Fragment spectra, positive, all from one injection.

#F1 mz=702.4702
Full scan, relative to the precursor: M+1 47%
+++ [30-100%]: [184.073 [C5H15NO4P+]]
++ [5-30%]: [702.466 [C37H69NO9P+ precursor]]
+ [0-5%]: [86.097 / 133.086]
Result: A weak lead: PS O-31:3, C37H68NO9P, [M+H]+. Elutes at 257 s. CE 30.

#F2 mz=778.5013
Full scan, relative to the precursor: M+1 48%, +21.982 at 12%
+++ [30-100%]: [184.073 [C5H15NO4P+]]
+ [0-5%]: [86.096 / 185.077 / 778.510 [C43H73NO9P+ precursor]]
Result: Tentative composition C43H73NO9P+. This ion alone may not settle the call. Elutes at 256 s. CE 30.

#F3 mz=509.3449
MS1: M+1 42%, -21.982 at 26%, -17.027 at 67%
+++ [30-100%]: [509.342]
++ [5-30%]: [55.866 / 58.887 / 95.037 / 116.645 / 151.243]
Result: The ion is C27H50NaO7+. This ion alone may not settle the call. Elutes at 257 s. CE 30.

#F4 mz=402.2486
+++ [30-100%]: [88.112 [C5H14N+] / 106.784 / 123.080 [C8H11O+] / 284.540 / 392.263]
Result: Tentative composition C20H36NO7+. A better scan would help confirm this. The spectrum may be mixed. Elutes at 256 s. CE 30.

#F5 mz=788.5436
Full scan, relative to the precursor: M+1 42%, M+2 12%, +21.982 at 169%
+++ [30-100%]: [184.073 [C5H15NO4P+]]
+ [0-5%]: [86.096 / 185.077]
Result: Likely the lipid PS 36:2 (C42H78NO10P, [M+H]+). Elutes at 256 s. CE 30.

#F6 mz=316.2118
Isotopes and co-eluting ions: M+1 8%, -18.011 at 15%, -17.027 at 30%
+++ [30-100%]: [102.091 [C5H12NO+] / 102.859 / 111.044 [C6H7O2+] / 113.059 [C6H9O2+] / 185.233 / 216.123 [C10H18NO4+ (loss of C6H12O)] / 316.211 [C16H30NO5+ precursor]]
Result: Tentative composition C16H30NO5+. Elutes at 256 s. CE 30.
Structure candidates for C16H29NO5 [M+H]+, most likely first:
16% COC(=O)CCC(=O)OCCN1C(C)(C)CC(O)CC1(C)C
84% other

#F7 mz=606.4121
+++ [30-100%]: [184.073 [C5H15NO4P+] / 453.358 [C27H49O5+ (loss of C4H12NO3P)]]
++ [5-30%]: [113.060 [C6H9O2+] / 123.117 [C9H15+] / 154.027 [C3H9NO4P+] / 168.102 [C9H14NO2+] / 202.108 [C9H16NO4+] / 341.305 [C21H41O3+] / 395.316 [C24H43O4+] / 508.396]
Result: Tentative composition C31H61NO8P+. The spectrum may be mixed. Elutes at 257 s. CE 30.

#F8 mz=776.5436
+++ [30-100%]: [184.073 [C5H15NO4P+]]
+ [0-5%]: [84.081 / 86.097 / 102.091 / 123.116 / 184.169 / 185.077 / 202.107]
Result: A weak lead: PS 35:1, C41H78NO10P, [M+H]+. The spectrum may be mixed. Elutes at 256 s. CE 30.

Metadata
Organism: Caenorhabditis elegans
Acquired on: Thermo Orbitrap ID-X Tribrid
This injection: material: whole worms (day 1 adults); genotype: osm-8(dr170) ptr-23(dr180) double mutant; medium: NGM plates with OP50, 51 mM NaCl; time: day 1 adult; method: positive mode lipidomics, C18; chromatography: Reversed phase; Thermo Accucore Vanquish C18+ UHPLC (100 x 2.1mm, 1.5um)
Dataset: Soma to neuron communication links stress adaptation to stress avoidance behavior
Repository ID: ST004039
